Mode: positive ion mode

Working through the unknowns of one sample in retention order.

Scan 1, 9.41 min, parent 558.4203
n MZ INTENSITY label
1 117.0911 1000 C6H13O2+
2 175.1331 392 C9H19O3+
3 233.1749 160 C12H25O4+
4 115.0755 95 C6H11O2+
5 447.3468 74
6 291.2159 44 C15H31O5+
7 99.0804 42 C6H11O+
8 101.0962 39
9 541.3921 26
10 302.3050 25
11 251.1857 21
12 448.3501 21
Interpretation: [M+NH4]+ of C27H56O10; best candidate, uncertain: PPG (9), CC(O)COC(C)COC(C)COC(C)COC(C)COC(C)COC(C)COC(C)COC(C)CO. Likely class: Organooxygen compounds. Estimated probability 0.67.
Structure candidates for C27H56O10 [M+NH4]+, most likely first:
- PPG (9), CC(O)COC(C)COC(C)COC(C)COC(C)COC(C)COC(C)COC(C)COC(C)CO: 67%
- not listed: 33%

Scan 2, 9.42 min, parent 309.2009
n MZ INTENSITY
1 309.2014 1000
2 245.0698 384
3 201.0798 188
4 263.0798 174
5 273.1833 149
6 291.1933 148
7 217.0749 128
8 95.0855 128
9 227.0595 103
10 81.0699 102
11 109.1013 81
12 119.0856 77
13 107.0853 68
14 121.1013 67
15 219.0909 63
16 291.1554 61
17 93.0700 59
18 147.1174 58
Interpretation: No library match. No formula scored well. Low-mass fragments fit 147.1174 C11H15+, 121.1013 C9H13+, 119.0856 C9H11+, 109.1013 C8H13+, 107.0853 C8H11+, 95.0855 C7H11+, 93.0700 C7H9+, 81.0699 C6H9+.

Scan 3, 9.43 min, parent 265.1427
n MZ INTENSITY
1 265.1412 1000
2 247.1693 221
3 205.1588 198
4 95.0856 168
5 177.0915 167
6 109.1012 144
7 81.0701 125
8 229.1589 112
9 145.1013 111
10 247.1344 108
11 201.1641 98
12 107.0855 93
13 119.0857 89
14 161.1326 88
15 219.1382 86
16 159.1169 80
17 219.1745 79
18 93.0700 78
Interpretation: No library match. No formula scored well. Neutral losses: CH2O2 to 219.1382, C6H10O4 to 119.0857. Low-mass fragments fit 161.1326 C12H17+, 159.1169 C12H15+, 145.1013 C11H13+, 119.0857 C9H11+, 109.1012 C8H13+, 107.0855 C8H11+, 95.0856 C7H11+, 93.0700 C7H9+, 81.0701 C6H9+.

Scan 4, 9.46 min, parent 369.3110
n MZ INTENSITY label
1 351.3009 1000 C21H39N2O2+ (loss of H2O)
2 333.2899 623 C21H37N2O+ (loss of 2 H2O)
3 115.0867 608 C5H11N2O+
4 305.2945 291 C20H37N2+ (loss of CH2O2 + H2O)
5 237.2213 262 C16H29O+
6 369.3105 226 precursor
7 83.0857 215 C6H11+
8 352.2848 177 C21H38NO3+ (loss of NH3)
9 97.1013 172 C7H13+
10 309.2895 154 C19H37N2O+ (loss of C2H4O2)
11 121.1012 119 C9H13+
12 98.0601 102 C5H8NO+
13 81.0701 98 C6H9+
14 135.1169 83 C10H15+
15 236.2373 76 C16H30N+
16 95.0856 75 C7H11+
17 116.0706 60 C5H10NO2+
18 111.1169 57 C8H15+
Interpretation: Probably FA 16:1 amide of ornithine, C21H40N2O3, as [M+H]+. Estimated probability 0.83.

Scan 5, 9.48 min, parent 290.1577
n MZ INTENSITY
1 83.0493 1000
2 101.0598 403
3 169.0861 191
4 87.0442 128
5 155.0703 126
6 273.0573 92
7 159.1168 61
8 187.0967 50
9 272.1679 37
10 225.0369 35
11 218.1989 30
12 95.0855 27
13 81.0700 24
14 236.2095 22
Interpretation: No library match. No formula scored well. Low-mass fragments fit 159.1168 C12H15+, 87.0442 C4H7O2+, 83.0493 C5H7O+.

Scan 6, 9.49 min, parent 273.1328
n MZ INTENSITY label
1 83.0493 1000 C5H7O+
2 101.0597 406 C5H9O2+
3 87.0441 102 C4H7O2+
4 227.0889 75
5 255.0829 75
6 212.0655 48
7 169.0862 42 C9H13O3+
8 199.0576 32
9 238.0807 26
10 215.0702 26
11 213.0734 25
12 213.0377 21
13 95.0855 21
14 155.0704 20
15 187.0756 20
Interpretation: Ion C13H21O6+, likely [M+H]+ of C13H20O6; structure open. Estimated probability 0.81.
Structure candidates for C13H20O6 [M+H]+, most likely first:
- CC1CCC(=O)OC(C)CC(=O)OC(C)CC(=O)O1 (in silico): 16%
- CCC1CC(=O)OC(C)CC(=O)OC(C)CC(=O)O1: 8%
- not listed: 76%

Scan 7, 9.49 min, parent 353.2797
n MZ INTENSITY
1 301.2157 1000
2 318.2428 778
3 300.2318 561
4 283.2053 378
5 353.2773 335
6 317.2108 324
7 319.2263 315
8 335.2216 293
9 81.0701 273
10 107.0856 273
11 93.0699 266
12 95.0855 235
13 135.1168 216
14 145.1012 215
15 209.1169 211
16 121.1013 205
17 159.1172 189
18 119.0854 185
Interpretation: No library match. Candidate ion formulas, none certain: C20H37N2O3+ (66% of fragment height). Neutral losses: H2O + NH3 to 318.2428. Low-mass fragments fit 145.1012 C11H13+, 135.1168 C10H15+, 121.1013 C9H13+, 119.0854 C9H11+, 107.0856 C8H11+, 95.0855 C7H11+, 93.0699 C7H9+, 81.0701 C6H9+.

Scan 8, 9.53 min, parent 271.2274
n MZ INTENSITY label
1 254.0760 1000
2 156.0114 570
3 97.1012 525 C7H13+
4 217.1952 509 C16H25+ (loss of 3 H2O)
5 225.0730 479
6 225.0375 470
7 81.0700 463 C6H9+
8 95.0855 454 C7H11+
9 83.0857 403 C6H11+
10 239.0525 384
11 235.2056 360 C16H27O+ (loss of 2 H2O)
12 137.0961 312 C9H13O+
13 109.1012 302 C8H13+
14 147.1168 301 C11H15+
15 133.1012 280 C10H13+
16 119.0856 264 C9H11+
17 135.1169 240 C10H15+
18 121.1012 233 C9H13+
Interpretation: Composition C16H31O3+; not identified further. Estimated probability 0.99.

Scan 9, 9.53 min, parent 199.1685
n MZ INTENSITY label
1 163.1482 1000 C12H19+ (loss of 2 H2O)
2 83.0857 757 C6H11+
3 107.0856 618 C8H11+ (loss of C4H12O2)
4 97.1012 610 C7H13+
5 81.0700 495 C6H9+
6 121.1012 494 C9H13+ (loss of C3H10O2)
7 95.0855 363 C7H11+
8 93.0699 334 C7H9+
9 181.1587 315 C12H21O+ (loss of H2O)
10 97.0648 287 C6H9O+
11 135.1168 239 C10H15+ (loss of C2H8O2)
12 125.0962 235 C8H13O+ (loss of C4H10O)
13 111.0804 214 C7H11O+ (loss of C5H12O)
14 100.0758 212
15 79.0544 157 C6H7+
16 109.1012 138 C8H13+ (loss of C4H10O2)
17 139.1119 136 C9H15O+ (loss of C3H8O)
18 123.1169 125 C9H15+ (loss of C3H8O2)
Interpretation: [M+H]+ of C12H22O2; best candidate, uncertain: 5-Dodecanolide, CCCCCCCC1CCCC(=O)O1. Likely class: Lactones. Estimated probability 0.69.
Structure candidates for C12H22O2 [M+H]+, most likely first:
- 5-Dodecanolide, CCCCCCCC1CCCC(=O)O1: 69%
- gamma-Dodecalactone, CCCCCCCCC1CCC(=O)O1: 5%
- 7-Hexyloxepan-2-one, CCCCCCC1CCCCC(=O)O1: 5%
- not listed: 21%

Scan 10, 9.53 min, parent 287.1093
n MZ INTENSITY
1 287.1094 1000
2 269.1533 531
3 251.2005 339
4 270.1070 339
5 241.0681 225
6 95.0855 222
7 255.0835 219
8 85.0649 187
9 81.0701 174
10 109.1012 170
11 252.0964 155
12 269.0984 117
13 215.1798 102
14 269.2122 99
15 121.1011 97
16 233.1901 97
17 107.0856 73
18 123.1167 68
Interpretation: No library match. No formula scored well. Neutral losses: H2O to 269.0984, CH4O to 255.0835, C2H6O to 241.0681. Low-mass fragments fit 123.1167 C9H15+, 121.1011 C9H13+, 109.1012 C8H13+, 107.0856 C8H11+, 95.0855 C7H11+, 81.0701 C6H9+.

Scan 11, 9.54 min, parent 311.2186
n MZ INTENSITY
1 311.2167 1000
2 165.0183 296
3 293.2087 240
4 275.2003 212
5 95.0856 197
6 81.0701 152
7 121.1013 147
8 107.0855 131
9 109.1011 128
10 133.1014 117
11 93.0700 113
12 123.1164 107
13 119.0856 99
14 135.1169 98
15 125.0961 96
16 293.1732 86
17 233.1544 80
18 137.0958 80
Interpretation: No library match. No formula scored well. Neutral losses: H2O to 293.2087. Low-mass fragments fit 109.1011 C8H13+, 107.0855 C8H11+, 95.0856 C7H11+, 93.0700 C7H9+, 81.0701 C6H9+.

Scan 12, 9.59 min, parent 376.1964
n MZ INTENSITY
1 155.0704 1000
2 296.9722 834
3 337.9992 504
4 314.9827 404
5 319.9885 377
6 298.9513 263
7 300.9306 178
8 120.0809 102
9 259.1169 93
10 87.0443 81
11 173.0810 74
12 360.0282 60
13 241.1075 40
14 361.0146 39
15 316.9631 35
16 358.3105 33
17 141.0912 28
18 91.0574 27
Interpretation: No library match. No formula scored well. Low-mass fragments fit 120.0809 C8H10N+, 87.0443 C4H7O2+.

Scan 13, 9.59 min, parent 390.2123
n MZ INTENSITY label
1 155.0703 1000 C8H11O3+
2 372.3249 182
3 219.1744 150 C15H23O+
4 354.3013 66
5 109.1012 60 C8H13+
6 259.1180 58 C12H19O6+
7 95.0855 56 C7H11+
8 173.0811 52 C8H13O4+
9 372.2210 49
10 372.3665 46
11 131.0080 46
12 81.0703 45 C6H9+
13 217.0466 37
14 135.1169 36
15 83.0856 34
16 123.0813 31
17 86.0962 31
18 241.1064 31
Interpretation: Ion C18H32NO8+, likely [M+NH4]+ of C18H28O8; structure open. A better scan would help confirm this. Estimated probability 0.80.
Structure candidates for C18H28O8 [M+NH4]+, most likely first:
- CC1CCCC(=O)OC(C)CC(=O)OC(C)CC(=O)OC(C)CC(=O)O1 (in silico): 9%
- CCCC1CC(=O)OC(C)CC(=O)OC(C)CC(=O)OC(C)CC(=O)O1 (in silico): 4%
- not listed: 87%

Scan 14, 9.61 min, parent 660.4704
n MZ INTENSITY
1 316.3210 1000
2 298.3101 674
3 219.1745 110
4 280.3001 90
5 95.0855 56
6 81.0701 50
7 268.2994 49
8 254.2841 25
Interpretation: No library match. Candidate ion formulas, none certain: C35H66NO10+ (80% of fragment height). Low-mass fragments fit 95.0855 C7H11+.

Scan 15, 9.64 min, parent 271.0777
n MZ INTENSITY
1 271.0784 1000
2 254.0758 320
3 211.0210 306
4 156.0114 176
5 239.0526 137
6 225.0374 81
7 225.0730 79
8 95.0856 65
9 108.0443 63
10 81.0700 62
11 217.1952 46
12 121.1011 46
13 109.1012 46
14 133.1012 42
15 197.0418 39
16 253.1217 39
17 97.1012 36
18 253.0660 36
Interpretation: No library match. No formula scored well. Neutral losses: CH4O to 239.0526, CH2O2 to 225.0730. Low-mass fragments fit 133.1012 C10H13+, 81.0700 C6H9+.

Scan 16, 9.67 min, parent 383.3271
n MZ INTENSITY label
1 365.3165 1000 C22H41N2O2+ (loss of H2O)
2 115.0866 627 C5H11N2O+
3 347.3060 576 C22H39N2O+ (loss of 2 H2O)
4 319.3105 273 C21H39N2+ (loss of CH2O2 + H2O)
5 383.3268 192 precursor
6 95.0855 173 C7H11+
7 323.3054 164 C20H39N2O+ (loss of C2H4O2)
8 366.3003 164 C22H40NO3+ (loss of NH3)
9 97.1012 158 C7H13+
10 83.0857 156 C6H11+
11 81.0700 156 C6H9+
12 121.1012 136 C9H13+
13 135.1168 99 C10H15+
14 98.0600 96 C5H8NO+
15 109.1012 85 C8H13+
16 233.2264 78 C17H29+
17 250.2528 69 C17H32N+
18 111.1168 63 C8H15+
Interpretation: Probably FA 17:1 amide of ornithine, C22H42N2O3, as [M+H]+. Estimated probability 0.73.

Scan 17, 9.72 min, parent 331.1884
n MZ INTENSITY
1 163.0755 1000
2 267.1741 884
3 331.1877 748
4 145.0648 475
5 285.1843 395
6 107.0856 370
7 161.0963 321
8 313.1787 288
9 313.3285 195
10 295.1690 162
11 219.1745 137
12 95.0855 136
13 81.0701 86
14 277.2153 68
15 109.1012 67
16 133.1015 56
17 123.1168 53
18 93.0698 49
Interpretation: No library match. No formula scored well. Neutral losses: H2O to 313.1787, CH2O2 to 285.1843. Low-mass fragments fit 133.1015 C10H13+, 123.1168 C9H15+, 109.1012 C8H13+, 107.0856 C8H11+, 95.0855 C7H11+, 81.0701 C6H9+.

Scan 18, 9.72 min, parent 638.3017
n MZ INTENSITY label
1 155.0703 1000 C8H11O3+
2 87.0441 226 C4H7O2+
3 259.1173 207 C12H19O6+
4 173.0809 163 C8H13O4+
5 345.1546 143 C16H25O8+
6 241.1070 139 C12H17O5+
7 191.0912 63 C8H15O5+
8 277.1279 59 C12H21O7+
9 363.1652 47 C16H27O9+
10 105.0546 38
11 431.1913 37
12 449.2023 29
Interpretation: Likely CC(O)CC(=O)OC(C)CC(=O)OC(C)CC(=O)OC(C)CC(=O)OC(C)CC(=O)OC(C)CC(=O)OC(C)CC(=O)O (C28H44O15, [M+NH4]+). Likely class: Carboxylic acids and derivatives. Estimated probability 0.75.
Structure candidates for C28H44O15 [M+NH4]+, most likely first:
- CC(O)CC(=O)OC(C)CC(=O)OC(C)CC(=O)OC(C)CC(=O)OC(C)CC(=O)OC(C)CC(=O)OC(C)CC(=O)O: 75%
- not listed: 25%

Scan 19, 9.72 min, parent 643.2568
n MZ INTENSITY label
1 643.2574 1000 precursor
2 281.0992 440 C12H18NaO6+
3 195.0628 276 C8H12NaO4+
4 367.1365 274 C16H24NaO8+
5 453.1730 141
6 385.1473 136
7 299.1096 130 C12H20NaO7+
8 213.0734 96 C8H14NaO5+
9 471.1839 82
10 539.2094 71
11 557.2211 65
Interpretation: Likely CC(O)CC(=O)OC(C)CC(=O)OC(C)CC(=O)OC(C)CC(=O)OC(C)CC(=O)OC(C)CC(=O)OC(C)CC(=O)O (C28H44O15, [M+Na]+). Likely class: Carboxylic acids and derivatives. Estimated probability 0.80.
Structure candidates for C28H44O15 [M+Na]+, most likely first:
- CC(O)CC(=O)OC(C)CC(=O)OC(C)CC(=O)OC(C)CC(=O)OC(C)CC(=O)OC(C)CC(=O)OC(C)CC(=O)O: 80%
- not listed: 20%

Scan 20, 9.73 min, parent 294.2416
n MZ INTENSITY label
1 99.0805 1000 C6H11O+
2 161.1326 486 C12H17+
3 259.2055 456 C18H27O+ (loss of H2O + NH3)
4 145.1012 358 C11H13+
5 241.1951 317 C18H25+ (loss of 2 H2O + NH3)
6 151.1119 313 C10H15O+
7 196.1697 297 C12H22NO+ (loss of C6H10O)
8 179.1432 290 C12H19O+
9 277.2159 288 C18H29O2+ (loss of NH3)
10 271.1216 283
11 163.1118 274 C11H15O+
12 81.0701 272 C6H9+
13 175.1482 254 C13H19+
14 95.0855 254 C7H11+
15 119.0856 251 C9H11+
16 133.1012 226 C10H13+
17 121.1013 217 C9H13+
18 294.2423 202 precursor
Interpretation: A weak lead: FA 18:3;O amide, C18H31NO2, [M+H]+. Estimated probability 0.72.

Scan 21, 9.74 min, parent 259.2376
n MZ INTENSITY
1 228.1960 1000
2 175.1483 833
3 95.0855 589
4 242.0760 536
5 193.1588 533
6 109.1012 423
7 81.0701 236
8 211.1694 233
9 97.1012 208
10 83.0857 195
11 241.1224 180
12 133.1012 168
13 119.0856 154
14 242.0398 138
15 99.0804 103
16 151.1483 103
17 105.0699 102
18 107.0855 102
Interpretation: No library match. No formula scored well. Neutral losses: CH5N to 228.1960. Low-mass fragments fit 97.1012 C7H13+, 95.0855 C7H11+, 83.0857 C6H11+.

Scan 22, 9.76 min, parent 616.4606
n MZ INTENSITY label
1 117.0910 1000 C6H13O2+
2 257.2110 911 C15H29O3+
3 175.1330 410 C9H19O3+
4 275.2214 310 C15H31O4+
5 183.1745 296 C12H23O+
6 85.0286 152 C4H5O2+
7 233.1748 148 C12H25O4+
8 91.0390 132 C3H7O3+
9 95.0856 126 C7H11+
10 109.1012 114 C8H13+
11 115.0753 105 C6H11O2+
12 145.0497 101 C6H9O4+
13 163.0601 90 C6H11O5+
14 447.3480 88
15 127.0390 84 C6H7O3+
16 97.0285 75 C5H5O2+
17 99.0804 63 C6H11O+
18 83.0857 55 C6H11+
Interpretation: Ion formula probably C30H66NO11+. This spectrum alone may not be enough to confirm it. Estimated probability 0.57.
Structure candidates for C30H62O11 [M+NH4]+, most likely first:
- CCCCCCCCCCOCCOCCOCCOCCOCCOCCOCCOCCOCCOCCO: 19%
- not listed: 81%

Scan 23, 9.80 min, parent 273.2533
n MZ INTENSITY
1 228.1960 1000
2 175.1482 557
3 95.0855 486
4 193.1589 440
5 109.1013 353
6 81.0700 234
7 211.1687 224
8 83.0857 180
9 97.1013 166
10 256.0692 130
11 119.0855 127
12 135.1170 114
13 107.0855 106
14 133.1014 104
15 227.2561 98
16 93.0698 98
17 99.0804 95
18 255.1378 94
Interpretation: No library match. Candidate ion formulas, none certain: C15H33N2O2+ (65% of fragment height). Neutral losses: C2H7N to 228.1960. Low-mass fragments fit 97.1013 C7H13+, 95.0855 C7H11+, 83.0857 C6H11+.

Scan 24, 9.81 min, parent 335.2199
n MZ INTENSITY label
1 335.2204 1000 precursor
2 317.2107 376 C20H29O3+ (loss of H2O)
3 289.2156 317 C19H29O2+ (loss of CH2O2)
4 271.2049 287 C19H27O+ (loss of CH2O2 + H2O)
5 201.1643 257 C15H21+
6 247.1694 207 C16H23O2+ (loss of C4H8O2)
7 271.1225 191
8 299.2001 176 C20H27O2+ (loss of 2 H2O)
9 81.0700 172 C6H9+
10 109.1013 146 C8H13+
11 123.1167 145 C9H15+
12 135.0806 141 C9H11O+
13 95.0858 135 C7H11+
14 317.1740 129
15 107.0855 128 C8H11+
16 119.0855 115 C9H11+
17 145.1015 109 C11H13+
18 289.1799 104 C18H25O3+ (loss of C2H6O)
Interpretation: Ion C20H31O4+, likely [M+H]+ of C20H30O4; structure open. Estimated probability 0.90.

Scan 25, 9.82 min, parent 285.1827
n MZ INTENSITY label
1 268.0915 1000
2 285.1840 653 precursor
3 225.1278 651 C16H17O+ (loss of C3H8O)
4 175.1118 629 C12H15O+
5 93.0699 476 C7H9+
6 183.1169 386 C14H15+
7 253.0678 351
8 156.0114 298
9 205.1224 247 C13H17O2+ (loss of C6H8)
10 207.1173 216 C16H15+ (loss of C3H10O2)
11 267.1733 215 C19H23O+ (loss of H2O)
12 225.1634 214 C17H21+ (loss of C2H4O2)
13 85.0649 179 C5H9O+
14 181.1011 171 C14H13+
15 185.1323 161 C14H17+
16 95.0856 160 C7H11+
17 249.1853 154
18 81.0700 152 C6H9+
Interpretation: Ion formula probably C19H25O2+. Estimated probability 0.80.
